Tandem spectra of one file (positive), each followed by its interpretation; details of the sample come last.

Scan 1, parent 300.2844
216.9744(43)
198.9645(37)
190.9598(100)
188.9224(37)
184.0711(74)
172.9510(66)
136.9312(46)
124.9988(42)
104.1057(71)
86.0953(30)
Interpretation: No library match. No confident formula. Small ions: 86.0953 C5H12N+. RT = 446 s

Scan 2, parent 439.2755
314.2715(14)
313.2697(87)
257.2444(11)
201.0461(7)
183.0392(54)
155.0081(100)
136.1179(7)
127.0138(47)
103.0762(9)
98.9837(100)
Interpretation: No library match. No confident formula. Small ions: 103.0762 C5H11O2+. RT = 449 s

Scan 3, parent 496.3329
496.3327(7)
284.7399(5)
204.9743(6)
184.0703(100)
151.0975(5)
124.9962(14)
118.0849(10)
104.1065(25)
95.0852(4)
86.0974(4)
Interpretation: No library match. No confident formula. Small ions: 118.0849 C5H12NO2+, 104.1065 C5H14NO+. RT = 465 s

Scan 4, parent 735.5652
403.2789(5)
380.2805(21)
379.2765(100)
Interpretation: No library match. Ranked ion formulas (unconfirmed): C39H80N2O8P+, score 0.16. RT = 493 s

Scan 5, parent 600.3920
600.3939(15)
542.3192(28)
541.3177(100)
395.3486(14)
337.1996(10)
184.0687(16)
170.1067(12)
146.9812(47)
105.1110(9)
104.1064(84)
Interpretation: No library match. No confident formula. Losses from the precursor: C3H9N to 541.3177. Small ions: 104.1064 C5H14NO+. RT = 500 s

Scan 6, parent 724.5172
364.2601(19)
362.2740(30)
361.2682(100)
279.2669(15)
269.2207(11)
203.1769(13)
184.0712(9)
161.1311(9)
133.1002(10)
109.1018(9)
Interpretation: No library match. No confident formula. Small ions: 109.1018 C8H13+. RT = 536 s

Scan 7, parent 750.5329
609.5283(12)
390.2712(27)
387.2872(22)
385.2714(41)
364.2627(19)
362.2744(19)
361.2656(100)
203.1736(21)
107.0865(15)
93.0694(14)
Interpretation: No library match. No confident formula. Small ions: 107.0865 C8H11+, 93.0694 C7H9+. RT = 582 s

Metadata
Organism or sample type: Mus musculus
MS platform: maXis
Material: caecum
Health: healthy
Method: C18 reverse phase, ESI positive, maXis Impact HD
Extract: methanol-water (7:3)
Treatment: gavage of Tyrosocholic acid
Background: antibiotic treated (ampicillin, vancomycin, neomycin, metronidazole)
Dataset: Antibiotic Mice All Tissue
